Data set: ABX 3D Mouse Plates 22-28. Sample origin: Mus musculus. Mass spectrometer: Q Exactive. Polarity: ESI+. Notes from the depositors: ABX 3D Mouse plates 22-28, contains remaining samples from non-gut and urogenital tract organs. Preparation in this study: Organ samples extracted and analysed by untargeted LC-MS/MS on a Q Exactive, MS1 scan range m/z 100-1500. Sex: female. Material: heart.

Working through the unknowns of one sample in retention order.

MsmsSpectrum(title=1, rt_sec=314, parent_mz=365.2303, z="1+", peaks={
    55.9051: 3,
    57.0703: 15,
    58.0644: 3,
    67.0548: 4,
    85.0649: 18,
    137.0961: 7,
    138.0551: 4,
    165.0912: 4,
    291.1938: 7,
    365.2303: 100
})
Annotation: Fragments with one fitting formula: 138.0551 C7H8NO2+, 137.0961 C9H13O+, 85.0649 C5H9O+, 67.0548 C5H7+, 57.0703 C4H9+. Formula: undetermined. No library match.

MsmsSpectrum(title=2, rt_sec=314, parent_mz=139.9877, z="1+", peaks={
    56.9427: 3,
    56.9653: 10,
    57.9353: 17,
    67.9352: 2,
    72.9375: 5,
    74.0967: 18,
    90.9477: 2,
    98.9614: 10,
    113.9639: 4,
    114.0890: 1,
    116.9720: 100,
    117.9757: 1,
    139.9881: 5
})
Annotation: Reads as inorganic or metal-containing ion. This scan alone may not settle the call.

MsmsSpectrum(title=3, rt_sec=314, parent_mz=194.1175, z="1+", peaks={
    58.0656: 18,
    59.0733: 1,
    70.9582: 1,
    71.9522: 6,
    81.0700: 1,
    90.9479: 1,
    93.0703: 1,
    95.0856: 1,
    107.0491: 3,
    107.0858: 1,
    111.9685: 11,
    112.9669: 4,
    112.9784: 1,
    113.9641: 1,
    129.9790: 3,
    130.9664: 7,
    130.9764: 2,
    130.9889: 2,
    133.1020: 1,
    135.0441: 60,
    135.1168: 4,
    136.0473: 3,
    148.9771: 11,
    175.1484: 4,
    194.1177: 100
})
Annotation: Tentatively (4-carboxyphenyl)methyl-trimethylazanium, C[N+](C)(C)Cc1ccc(C(=O)O)cc1 (C11H16NO2, [M]+).
Peak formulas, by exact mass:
194.1177: precursor
135.1168: C10H15+
135.0441: C8H7O2+
107.0491: C7H7O+
58.0656: C3H8N+
Ranked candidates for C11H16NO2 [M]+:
0.52 (4-carboxyphenyl)methyl-trimethylazanium, C[N+](C)(C)Cc1ccc(C(=O)O)cc1
0.48 none of these

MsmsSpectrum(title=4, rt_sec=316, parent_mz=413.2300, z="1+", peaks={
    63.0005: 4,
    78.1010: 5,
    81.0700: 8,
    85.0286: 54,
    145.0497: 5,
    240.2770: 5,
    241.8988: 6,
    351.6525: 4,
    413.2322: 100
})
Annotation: Ion formula probably C23H34NaO5+.
Peak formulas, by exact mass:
413.2322: precursor
145.0497: C6H9O4+
85.0286: C4H5O2+
81.0700: C6H9+
Ranked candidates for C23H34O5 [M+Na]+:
0.16 C=C1C(=O)C23C4CC5C(C)(C)CCC(O)C5(C)C2CC(O)C1C3OC(C)(C)O4
0.05 C=C1C(=O)C23C4CC5C(C)(CO)CCCC5(C)C2CC(O)C1C3OC(C)(C)O4
0.79 none of these

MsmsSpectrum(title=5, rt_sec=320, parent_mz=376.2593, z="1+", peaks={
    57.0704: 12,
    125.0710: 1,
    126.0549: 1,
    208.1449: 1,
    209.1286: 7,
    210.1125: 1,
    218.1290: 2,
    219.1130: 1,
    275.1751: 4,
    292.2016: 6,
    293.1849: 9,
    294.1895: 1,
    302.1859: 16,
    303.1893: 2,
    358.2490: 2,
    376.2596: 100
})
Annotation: [M+H]+ of C21H33N3O3, probably CC(C)(C)C(=O)Nc1cc(NC(=O)C(C)(C)C)cc(NC(=O)C(C)(C)C)c1.
Peak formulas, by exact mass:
376.2596: precursor
358.2490: C21H32N3O2+
302.1859: C17H24N3O2+
292.2016: C16H26N3O2+
275.1751: C16H23N2O2+
219.1130: C12H15N2O2+
218.1290: C12H16N3O+
210.1125: C11H16NO3+
209.1286: C11H17N2O2+
126.0549: C6H8NO2+
57.0704: C4H9+
Ranked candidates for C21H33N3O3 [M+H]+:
0.75 CC(C)(C)C(=O)Nc1cc(NC(=O)C(C)(C)C)cc(NC(=O)C(C)(C)C)c1
0.25 none of these

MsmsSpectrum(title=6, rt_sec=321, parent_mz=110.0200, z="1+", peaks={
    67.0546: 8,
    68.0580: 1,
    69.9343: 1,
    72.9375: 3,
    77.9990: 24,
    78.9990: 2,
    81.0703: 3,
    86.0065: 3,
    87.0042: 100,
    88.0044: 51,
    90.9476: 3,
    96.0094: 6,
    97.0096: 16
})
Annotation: Reads as magnesium adduct ion (MgC2H4N3O+).

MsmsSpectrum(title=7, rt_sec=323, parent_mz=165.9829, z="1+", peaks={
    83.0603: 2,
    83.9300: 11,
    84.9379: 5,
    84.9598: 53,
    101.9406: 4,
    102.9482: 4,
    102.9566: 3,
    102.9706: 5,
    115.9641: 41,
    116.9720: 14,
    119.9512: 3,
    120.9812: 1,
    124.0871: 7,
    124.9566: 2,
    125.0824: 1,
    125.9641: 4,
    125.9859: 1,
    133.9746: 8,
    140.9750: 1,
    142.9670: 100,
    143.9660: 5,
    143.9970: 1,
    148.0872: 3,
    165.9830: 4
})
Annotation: Reads as inorganic or metal-containing ion.

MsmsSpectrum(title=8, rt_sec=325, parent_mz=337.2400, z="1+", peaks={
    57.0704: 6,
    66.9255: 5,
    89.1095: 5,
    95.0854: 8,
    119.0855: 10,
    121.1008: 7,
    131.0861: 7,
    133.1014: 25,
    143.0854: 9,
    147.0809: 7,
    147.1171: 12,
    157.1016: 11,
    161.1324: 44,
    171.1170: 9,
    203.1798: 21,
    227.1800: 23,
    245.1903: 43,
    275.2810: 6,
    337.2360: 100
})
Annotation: Fragments with one fitting formula: 161.1324 C12H17+, 147.1171 C11H15+, 133.1014 C10H13+, 131.0861 C10H11+, 121.1008 C9H13+, 119.0855 C9H11+, 95.0854 C7H11+, 57.0704 C4H9+. Formula: undetermined. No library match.

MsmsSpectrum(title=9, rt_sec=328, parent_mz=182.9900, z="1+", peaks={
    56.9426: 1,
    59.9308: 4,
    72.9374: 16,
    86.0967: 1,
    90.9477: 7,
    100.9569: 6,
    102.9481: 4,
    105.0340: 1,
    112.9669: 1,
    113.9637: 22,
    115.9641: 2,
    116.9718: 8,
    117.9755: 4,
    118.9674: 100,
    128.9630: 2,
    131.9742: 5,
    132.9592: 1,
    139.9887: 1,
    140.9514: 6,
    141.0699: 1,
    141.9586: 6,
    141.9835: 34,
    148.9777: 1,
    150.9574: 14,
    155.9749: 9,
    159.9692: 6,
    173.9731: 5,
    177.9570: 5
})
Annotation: Reads as inorganic or metal-containing ion.

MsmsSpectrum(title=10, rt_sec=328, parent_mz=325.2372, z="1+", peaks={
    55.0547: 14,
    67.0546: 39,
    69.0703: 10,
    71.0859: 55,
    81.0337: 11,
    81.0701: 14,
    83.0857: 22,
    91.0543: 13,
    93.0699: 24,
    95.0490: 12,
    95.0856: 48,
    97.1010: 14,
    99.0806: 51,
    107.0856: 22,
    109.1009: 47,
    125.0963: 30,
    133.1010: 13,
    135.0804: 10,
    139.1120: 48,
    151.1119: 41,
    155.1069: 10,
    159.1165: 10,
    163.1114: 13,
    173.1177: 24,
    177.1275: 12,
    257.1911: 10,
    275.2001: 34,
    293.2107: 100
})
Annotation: Tentatively the lipid FA 18:3;O2 methyl ester (C19H32O4, [M+H]+).
Peak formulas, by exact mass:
293.2107: C18H29O3+
275.2001: C18H27O2+
257.1911: C18H25O+
177.1275: C12H17O+
173.1177: C9H17O3+
163.1114: C11H15O+
159.1165: C12H15+
155.1069: C9H15O2+
151.1119: C10H15O+
139.1120: C9H15O+
135.0804: C9H11O+
133.1010: C10H13+
125.0963: C8H13O+
109.1009: C8H13+
107.0856: C8H11+
99.0806: C6H11O+
97.1010: C7H13+
95.0856: C7H11+
95.0490: C6H7O+
93.0699: C7H9+
91.0543: C7H7+
83.0857: C6H11+
81.0701: C6H9+
81.0337: C5H5O+
71.0859: C5H11+
69.0703: C5H9+
67.0546: C5H7+
55.0547: C4H7+

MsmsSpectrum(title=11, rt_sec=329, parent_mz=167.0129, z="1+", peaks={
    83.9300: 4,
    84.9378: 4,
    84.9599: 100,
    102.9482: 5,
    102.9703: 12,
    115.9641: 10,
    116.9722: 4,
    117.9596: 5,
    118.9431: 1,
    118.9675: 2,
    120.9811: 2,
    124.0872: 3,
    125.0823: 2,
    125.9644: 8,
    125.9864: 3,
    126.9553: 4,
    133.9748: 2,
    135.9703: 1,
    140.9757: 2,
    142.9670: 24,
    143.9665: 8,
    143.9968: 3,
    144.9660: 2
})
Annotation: Reads as inorganic or metal-containing ion.

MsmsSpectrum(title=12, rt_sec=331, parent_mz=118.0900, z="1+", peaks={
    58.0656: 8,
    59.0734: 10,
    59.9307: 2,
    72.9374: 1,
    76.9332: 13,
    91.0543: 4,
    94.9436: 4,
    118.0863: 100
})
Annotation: Formula: undetermined. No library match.

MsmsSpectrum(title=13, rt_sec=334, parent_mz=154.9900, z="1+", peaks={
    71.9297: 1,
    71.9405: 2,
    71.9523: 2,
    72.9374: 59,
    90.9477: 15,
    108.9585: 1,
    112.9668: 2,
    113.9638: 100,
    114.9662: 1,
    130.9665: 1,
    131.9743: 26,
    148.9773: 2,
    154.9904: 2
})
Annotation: Reads as inorganic or metal-containing ion.

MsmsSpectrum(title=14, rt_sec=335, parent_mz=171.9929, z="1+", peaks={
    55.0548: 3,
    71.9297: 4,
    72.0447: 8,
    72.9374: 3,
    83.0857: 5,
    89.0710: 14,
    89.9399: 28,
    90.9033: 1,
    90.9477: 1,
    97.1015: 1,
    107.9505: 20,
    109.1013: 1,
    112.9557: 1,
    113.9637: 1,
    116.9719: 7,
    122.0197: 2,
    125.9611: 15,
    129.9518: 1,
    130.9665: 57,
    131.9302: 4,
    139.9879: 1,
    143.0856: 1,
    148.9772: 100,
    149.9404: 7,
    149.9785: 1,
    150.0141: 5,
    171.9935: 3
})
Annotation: Reads as inorganic or metal-containing ion.

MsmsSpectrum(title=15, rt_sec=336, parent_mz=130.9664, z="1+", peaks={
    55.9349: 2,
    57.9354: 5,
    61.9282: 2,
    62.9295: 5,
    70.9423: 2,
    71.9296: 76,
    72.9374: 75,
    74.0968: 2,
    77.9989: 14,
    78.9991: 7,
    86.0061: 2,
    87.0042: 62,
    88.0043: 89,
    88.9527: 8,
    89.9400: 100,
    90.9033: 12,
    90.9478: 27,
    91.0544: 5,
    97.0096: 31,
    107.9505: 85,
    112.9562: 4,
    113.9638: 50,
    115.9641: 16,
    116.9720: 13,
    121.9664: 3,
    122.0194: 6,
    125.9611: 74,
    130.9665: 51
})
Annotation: Reads as iron adduct ion (FeC2H5NO2+).

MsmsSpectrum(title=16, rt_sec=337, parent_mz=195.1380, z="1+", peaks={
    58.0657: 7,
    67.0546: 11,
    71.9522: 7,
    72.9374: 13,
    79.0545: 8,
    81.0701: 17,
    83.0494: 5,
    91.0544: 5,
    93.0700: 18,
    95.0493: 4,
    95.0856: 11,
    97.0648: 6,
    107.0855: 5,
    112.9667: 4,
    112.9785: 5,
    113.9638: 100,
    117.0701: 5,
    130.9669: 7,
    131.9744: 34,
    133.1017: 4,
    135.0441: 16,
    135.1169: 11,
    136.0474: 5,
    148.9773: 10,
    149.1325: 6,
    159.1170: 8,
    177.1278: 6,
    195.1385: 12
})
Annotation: Ion formula C12H19O2+; adduct and structure open. Some main peaks are unassigned, so the spectrum may be mixed.

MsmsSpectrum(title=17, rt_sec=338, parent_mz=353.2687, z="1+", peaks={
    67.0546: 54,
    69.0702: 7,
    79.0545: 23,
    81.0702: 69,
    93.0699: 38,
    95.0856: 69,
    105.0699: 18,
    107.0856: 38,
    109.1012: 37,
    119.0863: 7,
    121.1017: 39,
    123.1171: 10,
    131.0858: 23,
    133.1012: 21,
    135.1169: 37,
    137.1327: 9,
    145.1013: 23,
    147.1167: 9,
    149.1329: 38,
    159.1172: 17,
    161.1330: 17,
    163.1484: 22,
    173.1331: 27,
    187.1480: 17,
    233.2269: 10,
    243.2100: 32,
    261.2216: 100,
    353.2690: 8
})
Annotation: Tentatively the lipid MG 18:3 (C21H36O4, [M+H]+).
Peak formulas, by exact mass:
353.2690: precursor
261.2216: C18H29O+
243.2100: C18H27+
233.2269: C17H29+
187.1480: C14H19+
173.1331: C13H17+
163.1484: C12H19+
161.1330: C12H17+
159.1172: C12H15+
149.1329: C11H17+
147.1167: C11H15+
145.1013: C11H13+
137.1327: C10H17+
135.1169: C10H15+
133.1012: C10H13+
131.0858: C10H11+
123.1171: C9H15+
121.1017: C9H13+
119.0863: C9H11+
109.1012: C8H13+
107.0856: C8H11+
105.0699: C8H9+
95.0856: C7H11+
93.0699: C7H9+
81.0702: C6H9+
79.0545: C6H7+
69.0702: C5H9+
67.0546: C5H7+

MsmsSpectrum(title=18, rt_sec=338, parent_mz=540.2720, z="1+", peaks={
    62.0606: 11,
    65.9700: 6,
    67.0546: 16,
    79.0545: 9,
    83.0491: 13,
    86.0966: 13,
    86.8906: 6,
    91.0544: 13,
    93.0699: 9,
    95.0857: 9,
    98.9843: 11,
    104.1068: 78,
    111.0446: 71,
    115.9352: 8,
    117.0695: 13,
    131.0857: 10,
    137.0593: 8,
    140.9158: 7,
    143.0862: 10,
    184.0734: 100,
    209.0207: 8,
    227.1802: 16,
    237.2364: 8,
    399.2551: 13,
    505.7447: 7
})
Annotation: Fragments with one fitting formula: 143.0862 C11H11+, 131.0857 C10H11+, 117.0695 C9H9+, 111.0446 C6H7O2+, 104.1068 C5H14NO+, 95.0857 C7H11+, 93.0699 C7H9+, 91.0544 C7H7+, 86.0966 C5H12N+, 83.0491 C5H7O+, 79.0545 C6H7+, 67.0546 C5H7+, 62.0606 C2H8NO+. Formula candidates: C27H43NO8P+ 0.31. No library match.

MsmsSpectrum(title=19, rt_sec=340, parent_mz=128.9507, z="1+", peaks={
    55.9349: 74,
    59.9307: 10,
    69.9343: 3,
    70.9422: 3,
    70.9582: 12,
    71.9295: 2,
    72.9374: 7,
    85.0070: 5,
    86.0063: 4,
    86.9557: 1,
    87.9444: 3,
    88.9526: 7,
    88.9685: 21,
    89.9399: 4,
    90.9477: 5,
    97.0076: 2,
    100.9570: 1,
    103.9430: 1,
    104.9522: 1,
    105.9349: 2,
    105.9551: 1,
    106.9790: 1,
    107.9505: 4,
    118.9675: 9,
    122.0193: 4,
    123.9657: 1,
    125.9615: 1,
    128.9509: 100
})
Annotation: Reads as inorganic or metal-containing ion.
